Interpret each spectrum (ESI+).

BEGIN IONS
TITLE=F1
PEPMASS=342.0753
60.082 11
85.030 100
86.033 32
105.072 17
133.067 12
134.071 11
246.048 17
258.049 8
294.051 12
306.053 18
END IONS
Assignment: Losses from the precursor: 2 H2O to 306.053. By mass alone: 60.082 C3H10N+. Formula: undetermined. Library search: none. RT 3.8 min.

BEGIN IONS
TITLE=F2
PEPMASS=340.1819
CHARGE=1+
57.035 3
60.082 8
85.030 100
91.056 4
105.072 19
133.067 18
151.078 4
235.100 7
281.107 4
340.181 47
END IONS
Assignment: Best ion formula, uncertain: C14H27N3NaO5+. This ion alone may not settle the call. RT 3.8 min.

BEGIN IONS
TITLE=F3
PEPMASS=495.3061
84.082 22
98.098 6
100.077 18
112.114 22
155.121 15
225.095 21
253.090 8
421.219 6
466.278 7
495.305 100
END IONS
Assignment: By mass alone: 84.082 C5H10N+. Commonly read as 84.082 (lysine or pipecolate immonium), though other structures fit. Formula: undetermined. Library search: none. RT 3.9 min.

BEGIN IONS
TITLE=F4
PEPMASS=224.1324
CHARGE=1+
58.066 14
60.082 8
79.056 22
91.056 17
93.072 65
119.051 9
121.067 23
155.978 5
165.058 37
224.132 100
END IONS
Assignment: Losses from the precursor: C3H9N to 165.058. By mass alone: 60.082 C3H10N+, 58.066 C3H8N+. Formula: undetermined. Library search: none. RT 3.9 min.

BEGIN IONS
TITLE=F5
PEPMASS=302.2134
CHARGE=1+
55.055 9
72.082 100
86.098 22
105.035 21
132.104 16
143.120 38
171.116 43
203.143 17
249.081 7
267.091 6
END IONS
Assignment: By mass alone: 72.082 C4H10N+, 55.055 C4H7+. Formula: undetermined. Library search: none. RT 3.9 min.

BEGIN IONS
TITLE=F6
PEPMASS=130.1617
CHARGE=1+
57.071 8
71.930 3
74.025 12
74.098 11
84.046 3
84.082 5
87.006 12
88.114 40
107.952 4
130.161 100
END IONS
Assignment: Losses from the precursor: C3H6 to 88.114. By mass alone: 74.098 C4H12N+, 57.071 C4H9+. Formula: undetermined. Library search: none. RT 3.9 min.

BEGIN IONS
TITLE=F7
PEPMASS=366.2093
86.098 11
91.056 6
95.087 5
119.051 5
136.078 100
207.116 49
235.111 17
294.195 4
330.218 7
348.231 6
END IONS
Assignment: Best ion formula, uncertain: C14H33NNaO8+. This ion alone may not settle the call. Much of the strong signal is not assigned to this ion. RT 3.9 min.

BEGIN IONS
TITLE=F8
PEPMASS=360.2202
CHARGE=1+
55.055 6 C4H7+
70.066 22 C4H8N+
72.082 100 C4H10N+
84.046 12 C4H6NO+
86.098 19 C5H12N+
102.057 11
132.104 10
201.127 26 C14H17O+
229.122 43 C15H17O2+
243.138 11 C16H19O2+
END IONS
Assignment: Best ion formula, uncertain: C21H30NO4+. The call may need more than this one scan. RT 3.9 min.

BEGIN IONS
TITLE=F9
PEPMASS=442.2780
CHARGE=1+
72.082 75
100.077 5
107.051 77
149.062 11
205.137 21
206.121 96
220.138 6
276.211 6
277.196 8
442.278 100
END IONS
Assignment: By mass alone: 72.082 C4H10N+. Candidate ion formulas, none certain: C22H40N3O4S+ (88% of fragment height). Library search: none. RT 3.9 min.

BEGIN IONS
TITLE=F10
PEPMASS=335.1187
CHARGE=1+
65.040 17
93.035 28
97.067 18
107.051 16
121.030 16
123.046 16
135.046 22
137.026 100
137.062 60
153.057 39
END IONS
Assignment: By mass alone: 65.040 C5H5+. Candidate ion formulas, none certain: C15H19N4O3S+ (91% of fragment height). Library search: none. RT 3.9 min.

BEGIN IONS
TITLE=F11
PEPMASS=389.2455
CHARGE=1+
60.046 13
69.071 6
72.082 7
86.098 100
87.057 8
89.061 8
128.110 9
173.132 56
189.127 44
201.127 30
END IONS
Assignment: By mass alone: 72.082 C4H10N+, 69.071 C5H9+, 60.046 C2H6NO+. Formula: undetermined. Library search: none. RT 3.9 min.

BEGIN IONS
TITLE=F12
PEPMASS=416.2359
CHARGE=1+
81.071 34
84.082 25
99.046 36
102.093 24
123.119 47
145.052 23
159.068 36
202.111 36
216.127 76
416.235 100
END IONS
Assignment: By mass alone: 81.071 C6H9+. Formula: undetermined. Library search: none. RT 4.0 min.

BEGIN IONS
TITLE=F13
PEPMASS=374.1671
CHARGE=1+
57.035 5 C3H5O+
60.082 30 C3H10N+
85.030 13 C4H5O2+
86.098 6
177.021 6
195.032 100
203.085 6 C16H11+
297.080 6
315.092 7
374.166 50 C17H25N3NaO5+ precursor
END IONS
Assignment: Likely formula C17H25N3O5 ([M+Na]+, ion C17H25N3NaO5+). This ion alone may not settle the call. RT 4.0 min.

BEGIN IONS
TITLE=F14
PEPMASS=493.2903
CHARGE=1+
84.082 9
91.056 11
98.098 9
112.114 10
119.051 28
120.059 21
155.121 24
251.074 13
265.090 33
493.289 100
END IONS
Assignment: By mass alone: 84.082 C5H10N+. Commonly read as 84.082 (lysine or pipecolate immonium), though other structures fit. Formula: undetermined. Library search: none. RT 4.0 min.

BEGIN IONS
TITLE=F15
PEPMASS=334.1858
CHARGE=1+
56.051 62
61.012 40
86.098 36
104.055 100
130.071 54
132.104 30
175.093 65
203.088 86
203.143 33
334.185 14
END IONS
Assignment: By mass alone: 86.098 C5H12N+, 56.051 C3H6N+. Commonly read as 86.098 (leucine or isoleucine immonium), though other structures fit. Formula: undetermined. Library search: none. RT 4.0 min.

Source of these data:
Sample origin: Mus musculus
MS platform: Q Exactive
Dataset: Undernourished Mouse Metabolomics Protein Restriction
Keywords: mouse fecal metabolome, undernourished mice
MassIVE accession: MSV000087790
